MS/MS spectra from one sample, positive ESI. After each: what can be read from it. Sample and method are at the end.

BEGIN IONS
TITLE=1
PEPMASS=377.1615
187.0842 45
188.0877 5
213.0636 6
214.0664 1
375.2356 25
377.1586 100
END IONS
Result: Likely formula C19H22N4O3 ([M+Na]+, ion C19H22N4NaO3+). Another ion of the same compound would help confirm this. Confidence 0.89. Eluted at 19.3 min.
Peaks: m/z 187.0842 C9H12N2NaO+ (C10H10N2O2 lost); m/z 213.0636 C10H10N2NaO2+ (C9H12N2O lost); m/z 377.1586 C19H22N4NaO3+ (precursor)

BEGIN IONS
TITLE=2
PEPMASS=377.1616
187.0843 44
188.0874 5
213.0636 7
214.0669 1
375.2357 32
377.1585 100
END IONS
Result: Likely formula C19H22N4O3 ([M+Na]+, ion C19H22N4NaO3+). Likely class: Benzene and substituted derivatives. Another ion of the same compound would help confirm this. Confidence 0.89. Eluted at 19.4 min.
Peaks: m/z 187.0843 C9H12N2NaO+ (C10H10N2O2 lost); m/z 213.0636 C10H10N2NaO2+ (C9H12N2O lost); m/z 377.1585 C19H22N4NaO3+ (precursor)

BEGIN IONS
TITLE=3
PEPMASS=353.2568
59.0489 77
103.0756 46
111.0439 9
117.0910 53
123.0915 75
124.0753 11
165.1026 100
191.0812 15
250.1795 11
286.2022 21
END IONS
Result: Likely formula C17H36O7 ([M+H]+, ion C17H37O7+). Much of the strong signal is not assigned to this ion. Eluted at 19.5 min.

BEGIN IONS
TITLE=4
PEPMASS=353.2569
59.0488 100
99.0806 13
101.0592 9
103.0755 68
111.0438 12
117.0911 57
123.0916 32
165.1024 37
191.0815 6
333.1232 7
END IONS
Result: Likely formula C17H36O7 ([M+H]+, ion C17H37O7+). Confidence 0.74. Eluted at 19.5 min.
Peaks: m/z 59.0488 C3H7O+; m/z 99.0806 C6H11O+; m/z 101.0592 C5H9O2+; m/z 103.0755 C5H11O2+; m/z 111.0438 C6H7O2+; m/z 117.0911 C6H13O2+
Candidates for C17H36O7 [M+H]+, with the chance of each: CC(O)COC(C)COC(C)COC(C)COC(C)COC(C)O: 0.10; none of these: 0.90

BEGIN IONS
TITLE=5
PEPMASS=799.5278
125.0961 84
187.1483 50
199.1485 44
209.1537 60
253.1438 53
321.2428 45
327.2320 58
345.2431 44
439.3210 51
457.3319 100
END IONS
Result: Unassigned. Eluted at 19.5 min.

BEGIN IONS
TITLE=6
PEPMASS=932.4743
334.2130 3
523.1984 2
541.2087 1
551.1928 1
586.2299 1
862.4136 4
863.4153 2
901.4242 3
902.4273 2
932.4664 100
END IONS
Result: Neutral losses: CH5N to 901.4242. Eluted at 19.6 min.

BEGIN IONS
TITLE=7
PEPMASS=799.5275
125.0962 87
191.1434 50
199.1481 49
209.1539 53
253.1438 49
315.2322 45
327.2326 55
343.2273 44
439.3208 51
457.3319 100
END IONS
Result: Unknown. Eluted at 19.6 min.

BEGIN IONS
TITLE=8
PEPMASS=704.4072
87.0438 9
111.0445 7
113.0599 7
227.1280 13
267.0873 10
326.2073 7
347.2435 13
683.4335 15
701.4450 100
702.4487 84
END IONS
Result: Small ions: 87.0438 C4H7O2+. Eluted at 19.7 min.

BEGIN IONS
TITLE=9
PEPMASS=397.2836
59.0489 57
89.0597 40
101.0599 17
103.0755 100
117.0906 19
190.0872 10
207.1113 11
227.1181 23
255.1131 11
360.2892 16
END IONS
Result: Likely formula C19H40O8 ([M+H]+, ion C19H41O8+). Likely class: Organooxygen compounds. Confidence 0.78. Eluted at 19.8 min.
Peaks: m/z 59.0489 C3H7O+; m/z 89.0597 C4H9O2+; m/z 101.0599 C5H9O2+; m/z 103.0755 C5H11O2+; m/z 117.0906 C6H13O2+

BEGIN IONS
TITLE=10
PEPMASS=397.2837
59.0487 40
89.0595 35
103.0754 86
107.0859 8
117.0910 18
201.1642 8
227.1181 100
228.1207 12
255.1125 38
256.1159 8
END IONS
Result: Likely formula C19H40O8 ([M+H]+, ion C19H41O8+). Confidence 0.77. Eluted at 19.8 min.
Peaks: m/z 59.0487 C3H7O+; m/z 89.0595 C4H9O2+; m/z 103.0754 C5H11O2+; m/z 107.0859 C8H11+; m/z 117.0910 C6H13O2+; m/z 201.1642 C15H21+ (C4H20O8 lost)

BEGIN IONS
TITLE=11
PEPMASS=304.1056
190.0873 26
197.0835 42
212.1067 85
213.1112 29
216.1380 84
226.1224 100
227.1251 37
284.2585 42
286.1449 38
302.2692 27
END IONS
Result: No annotation. Eluted at 20.0 min.

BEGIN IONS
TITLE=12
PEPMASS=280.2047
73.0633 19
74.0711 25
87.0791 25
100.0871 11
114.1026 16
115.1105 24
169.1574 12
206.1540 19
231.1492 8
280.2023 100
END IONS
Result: Candidate ion formulas, none certain: C15H26N3O2+ 0.83. If right, neutral C15H25N3O2, [M+H]+. If C15H26N3O2+: fragment formulas: 231.1492 C14H19N2O+, 206.1540 C13H20NO+, 114.1026 C5H12N3+, 100.0871 C4H10N3+. Eluted at 20.1 min.

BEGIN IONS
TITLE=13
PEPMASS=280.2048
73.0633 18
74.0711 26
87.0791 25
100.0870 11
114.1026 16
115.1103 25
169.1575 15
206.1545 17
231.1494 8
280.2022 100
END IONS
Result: Candidate ion formulas, none certain: C15H26N3O2+ 0.86. If right, neutral C15H25N3O2, [M+H]+. If C15H26N3O2+: assigned ions: 231.1494 C14H19N2O+, 206.1545 C13H20NO+, 114.1026 C5H12N3+, 100.0870 C4H10N3+. Eluted at 20.1 min.

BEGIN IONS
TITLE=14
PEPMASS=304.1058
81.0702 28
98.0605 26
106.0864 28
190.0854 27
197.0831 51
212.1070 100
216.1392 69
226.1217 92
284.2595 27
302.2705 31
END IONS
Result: Small ions: 106.0864 C4H12NO2+, 81.0702 C6H9+. Eluted at 20.1 min.

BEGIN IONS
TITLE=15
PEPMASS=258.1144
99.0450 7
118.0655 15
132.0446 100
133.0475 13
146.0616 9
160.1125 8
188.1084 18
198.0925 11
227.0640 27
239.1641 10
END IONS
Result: Likely formula C15H15NO3 ([M+H]+, ion C15H16NO3+). Confidence 0.72. Eluted at 20.2 min.
Peaks: m/z 99.0450 C5H7O2+ (C10H9NO lost); m/z 118.0655 C8H8N+ (C7H8O3 lost); m/z 132.0446 C8H6NO+ (C7H10O2 lost); m/z 160.1125 C11H14N+ (C4H2O3 lost); m/z 188.1084 C12H14NO+ (C3H2O2 lost); m/z 198.0925 C13H12NO+ (C2H4O2 lost)

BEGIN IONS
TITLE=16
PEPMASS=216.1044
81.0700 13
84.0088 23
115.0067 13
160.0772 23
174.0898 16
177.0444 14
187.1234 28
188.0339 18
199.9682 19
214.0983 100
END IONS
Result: Ion formula probably C13H14NO2+. This scan alone may not settle the call. Eluted at 20.2 min.

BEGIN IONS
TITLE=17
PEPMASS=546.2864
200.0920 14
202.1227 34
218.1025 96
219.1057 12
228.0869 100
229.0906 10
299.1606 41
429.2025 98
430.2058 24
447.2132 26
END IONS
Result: Candidate ion formulas, none certain: C26H45NO9P+ 0.40. Eluted at 20.2 min.

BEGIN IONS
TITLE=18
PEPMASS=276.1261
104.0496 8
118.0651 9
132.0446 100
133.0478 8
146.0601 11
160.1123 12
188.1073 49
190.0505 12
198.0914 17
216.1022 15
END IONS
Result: Tentatively Obscurolide A2, CC(O)C=CC1OC(=O)CC1Nc1ccc(C=O)cc1 (C15H17NO4, [M+H]+). Confidence 0.53. Eluted at 20.2 min.
Peaks: m/z 104.0496 C7H6N+ (C8H12O4 lost); m/z 118.0651 C8H8N+ (C7H10O4 lost); m/z 132.0446 C8H6NO+ (C7H12O3 lost); m/z 146.0601 C9H8NO+ (C6H10O3 lost); m/z 160.1123 C11H14N+ (C4H4O4 lost); m/z 188.1073 C12H14NO+ (C3H4O3 lost); m/z 190.0505 C10H8NO3+ (C5H10O lost); m/z 198.0914 C13H12NO+ (C2H6O3 lost); m/z 216.1022 C13H14NO2+ (C2H4O2 lost)
Candidates for C15H17NO4 [M+H]+, with the chance of each: Obscurolide A2, CC(O)C=CC1OC(=O)CC1Nc1ccc(C=O)cc1: 0.53; Obscurolide-B2, CC=CC(O)C1OC(=O)CC1Nc1ccc(C=O)cc1: 0.08; none of these: 0.39

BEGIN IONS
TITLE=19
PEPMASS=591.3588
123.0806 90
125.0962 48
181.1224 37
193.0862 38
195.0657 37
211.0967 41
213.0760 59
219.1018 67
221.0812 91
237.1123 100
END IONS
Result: Candidate ion formulas, none certain: C33H51O9+ 0.28. Eluted at 20.3 min.

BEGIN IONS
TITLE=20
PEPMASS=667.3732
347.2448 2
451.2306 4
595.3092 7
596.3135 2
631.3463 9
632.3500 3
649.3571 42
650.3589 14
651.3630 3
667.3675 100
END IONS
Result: Ion formula probably C33H56NaO12+. Confidence 0.51. Eluted at 20.3 min.
Peaks: m/z 347.2448 C18H35O6+; m/z 649.3571 C33H54NaO11+ (H2O lost); m/z 667.3675 C33H56NaO12+ (precursor)

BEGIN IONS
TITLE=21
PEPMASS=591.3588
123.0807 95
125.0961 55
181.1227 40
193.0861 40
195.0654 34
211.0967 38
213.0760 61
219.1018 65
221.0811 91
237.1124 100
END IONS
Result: Candidate ion formulas, none certain: C33H51O9+ 0.25. Eluted at 20.3 min.

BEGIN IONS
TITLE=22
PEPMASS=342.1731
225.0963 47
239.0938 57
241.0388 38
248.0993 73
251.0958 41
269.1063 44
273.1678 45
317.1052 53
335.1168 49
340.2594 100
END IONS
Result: Ion formula probably C20H24NO4+. Much of the strong signal is not assigned to this ion. Eluted at 20.3 min.

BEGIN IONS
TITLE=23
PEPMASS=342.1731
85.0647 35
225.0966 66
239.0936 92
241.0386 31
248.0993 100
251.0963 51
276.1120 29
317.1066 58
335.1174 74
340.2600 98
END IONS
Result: Ion formula probably C20H24NO4+. Much of the strong signal is not assigned to this ion. Eluted at 20.3 min.

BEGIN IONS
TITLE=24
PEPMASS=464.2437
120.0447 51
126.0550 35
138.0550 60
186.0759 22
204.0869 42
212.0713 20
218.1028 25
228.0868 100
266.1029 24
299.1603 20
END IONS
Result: Candidate ion formulas, none certain: C21H39NO8P+ 0.27; C23H34N3O7+ 0.10. Eluted at 20.3 min.

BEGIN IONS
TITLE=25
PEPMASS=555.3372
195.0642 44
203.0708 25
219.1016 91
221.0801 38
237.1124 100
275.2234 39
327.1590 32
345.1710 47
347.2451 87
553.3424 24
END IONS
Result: No confident match or formula. Eluted at 20.4 min.

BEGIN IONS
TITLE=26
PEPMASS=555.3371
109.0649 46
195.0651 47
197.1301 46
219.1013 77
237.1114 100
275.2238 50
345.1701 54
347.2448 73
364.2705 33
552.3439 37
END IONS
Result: No confident match or formula. Eluted at 20.4 min.

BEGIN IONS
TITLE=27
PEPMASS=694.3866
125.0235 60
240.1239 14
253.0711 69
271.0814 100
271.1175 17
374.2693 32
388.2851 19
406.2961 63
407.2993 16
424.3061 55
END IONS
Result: Candidate ion formulas, none certain: C36H56NO12+ 0.36. Eluted at 20.4 min.

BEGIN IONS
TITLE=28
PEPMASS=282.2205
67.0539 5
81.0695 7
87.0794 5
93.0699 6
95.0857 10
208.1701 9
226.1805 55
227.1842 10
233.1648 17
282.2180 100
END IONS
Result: Candidate ion formulas, none certain: C15H28N3O2+ 0.88. If right, neutral C15H27N3O2, [M+H]+. If C15H28N3O2+: assigned ions: 233.1648 C14H21N2O+, 226.1805 C13H24NO2+, 208.1701 C13H22NO+, 95.0857 C7H11+, 93.0699 C7H9+, 81.0695 C6H9+, 67.0539 C5H7+. Eluted at 20.4 min.

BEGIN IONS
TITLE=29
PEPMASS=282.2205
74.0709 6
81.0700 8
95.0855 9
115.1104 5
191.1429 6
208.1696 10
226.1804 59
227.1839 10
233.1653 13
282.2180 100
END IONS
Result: Ion formula probably C15H28N3O2+. This scan alone may not settle the call. Confidence 0.68. Eluted at 20.4 min.
Peaks: m/z 81.0700 C6H9+; m/z 95.0855 C7H11+ (C8H17N3O2 lost); m/z 191.1429 C13H19O+ (C2H9N3O lost); m/z 208.1696 C13H22NO+ (C2H6N2O lost); m/z 226.1804 C13H24NO2+ (C2H4N2 lost); m/z 233.1653 C14H21N2O+ (CH7NO lost); m/z 282.2180 C15H28N3O2+ (precursor)

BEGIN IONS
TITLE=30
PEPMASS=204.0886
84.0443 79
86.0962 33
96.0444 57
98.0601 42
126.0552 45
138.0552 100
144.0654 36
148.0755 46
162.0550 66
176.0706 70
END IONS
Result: Tentatively N-acetylglucosamine, CC(=O)NC1C(O)OC(CO)C(O)C1O or a related isomer (C8H15NO6, [M+H-H2O]+). Confidence 0.55. Eluted at 20.5 min.
Peaks: m/z 84.0443 C4H6NO+ (C4H8O4 lost); m/z 86.0962 C5H12N+ (C3H2O5 lost); m/z 96.0444 C5H6NO+ (C3H8O4 lost); m/z 98.0601 C5H8NO+ (C3H6O4 lost); m/z 126.0552 C6H8NO2+ (C2H6O3 lost); m/z 138.0552 C7H8NO2+ (CH6O3 lost); m/z 144.0654 C6H10NO3+ (C2H4O2 lost)
Candidates, with the chance of each: N-acetylglucosamine, CC(=O)NC1C(O)OC(CO)C(O)C1O as [M+H-H2O]+: 0.21; CC1=NC2C(O1)OC(CO)C(O)C2O as [M+H]+: 0.06; 2-Acetamidoglucal, CC(=O)NC1=COC(CO)C(O)C1O as [M+H]+: 0.03; none of these: 0.70

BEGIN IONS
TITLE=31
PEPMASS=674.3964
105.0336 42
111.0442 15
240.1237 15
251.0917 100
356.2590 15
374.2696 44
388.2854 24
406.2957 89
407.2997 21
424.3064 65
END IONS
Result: Ion formula probably C37H56NO10+. Confidence 0.59. Eluted at 20.5 min.
Peaks: m/z 105.0336 C7H5O+; m/z 111.0442 C6H7O2+; m/z 240.1237 C12H18NO4+; m/z 251.0917 C13H15O5+; m/z 356.2590 C23H34NO2+; m/z 374.2696 C23H36NO3+; m/z 388.2854 C24H38NO3+; m/z 406.2957 C24H40NO4+; m/z 424.3064 C24H42NO5+

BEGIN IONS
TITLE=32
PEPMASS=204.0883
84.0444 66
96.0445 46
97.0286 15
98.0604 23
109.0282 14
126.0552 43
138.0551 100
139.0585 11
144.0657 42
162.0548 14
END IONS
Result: Likely N-acetylglucosamine, CC(=O)NC1C(O)OC(CO)C(O)C1O or a close isomer (C8H15NO6, [M+H-H2O]+). Likely class: Organooxygen compounds. Confidence 0.71. Eluted at 20.5 min.
Peaks: m/z 84.0444 C4H6NO+ (C4H8O4 lost); m/z 96.0445 C5H6NO+ (C3H8O4 lost); m/z 97.0286 C5H5O2+ (C3H9NO3 lost); m/z 98.0604 C5H8NO+ (C3H6O4 lost); m/z 109.0282 C6H5O2+ (C2H9NO3 lost); m/z 126.0552 C6H8NO2+ (C2H6O3 lost); m/z 138.0551 C7H8NO2+ (CH6O3 lost); m/z 144.0657 C6H10NO3+ (C2H4O2 lost)
Candidates, with the chance of each: N-acetylglucosamine, CC(=O)NC1C(O)OC(CO)C(O)C1O as [M+H-H2O]+: 0.14; N-Acetyl-D-Mannosamine, CC(=O)NC(C=O)C(O)C(O)C(O)CO as [M+H-H2O]+: 0.12; CC(=O)NC1C2OCC(O2)C(O)C1O as [M+H]+: 0.10; CC(=O)NC1C(O)C(O)OC(CO)C1O as [M+H-H2O]+: 0.04; none of these: 0.60

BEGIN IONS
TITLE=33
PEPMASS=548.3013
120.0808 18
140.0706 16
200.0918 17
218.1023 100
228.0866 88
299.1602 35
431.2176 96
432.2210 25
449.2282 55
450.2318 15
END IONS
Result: Tentatively Detoxin D1, CCC(C)C(=O)NC(Cc1ccccc1)C(=O)OC(CC(=O)O)C1C(OC(C)=O)CCN1C(=O)C(N)C(C)C or a related isomer (C28H41N3O8, [M+H]+). Likely class: Peptidomimetics. Confidence 0.50. Eluted at 20.6 min.
Peaks: m/z 120.0808 C8H10N+; m/z 140.0706 C7H10NO2+; m/z 200.0918 C9H14NO4+; m/z 218.1023 C9H16NO5+; m/z 228.0866 C10H14NO5+; m/z 299.1602 C14H23N2O5+; m/z 431.2176 C23H31N2O6+ (C5H11NO2 lost); m/z 449.2282 C23H33N2O7+ (C5H9NO lost)
Candidates for C28H41N3O8 [M+H]+, with the chance of each: Detoxin D1, CCC(C)C(=O)NC(Cc1ccccc1)C(=O)OC(CC(=O)O)C1C(OC(C)=O)CCN1C(=O)C(N)C(C)C: 0.27; CCCC(N)C(=O)N1CCC(OC(C)=O)C1C(CC(=O)O)OC(=O)C(Cc1ccccc1)NC(=O)C(C)CC: 0.19; none of these: 0.54

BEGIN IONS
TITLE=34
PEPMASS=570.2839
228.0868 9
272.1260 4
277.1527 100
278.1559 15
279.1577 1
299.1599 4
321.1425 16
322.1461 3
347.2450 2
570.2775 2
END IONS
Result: Likely formula C28H41N3O8 ([M+Na]+, ion C28H41N3NaO8+). Likely class: Peptidomimetics. Confidence 0.79. Eluted at 20.6 min.
Peaks: m/z 228.0868 C10H14NO5+; m/z 277.1527 C13H22N2NaO3+; m/z 570.2775 C28H41N3NaO8+ (precursor)
Candidates for C28H41N3O8 [M+Na]+, with the chance of each: Detoxin D1, CCC(C)C(=O)NC(Cc1ccccc1)C(=O)OC(CC(=O)O)C1C(OC(C)=O)CCN1C(=O)C(N)C(C)C: 0.46; CCCC(N)C(=O)N1CCC(OC(C)=O)C1C(CC(=O)O)OC(=O)C(Cc1ccccc1)NC(=O)C(C)CC: 0.16; none of these: 0.38

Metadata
Sample origin: Nocardia
MS platform: maXis
Preparation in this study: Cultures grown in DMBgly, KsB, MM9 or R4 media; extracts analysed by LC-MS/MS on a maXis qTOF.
Strain: IFM0406
Medium: MM9
Study: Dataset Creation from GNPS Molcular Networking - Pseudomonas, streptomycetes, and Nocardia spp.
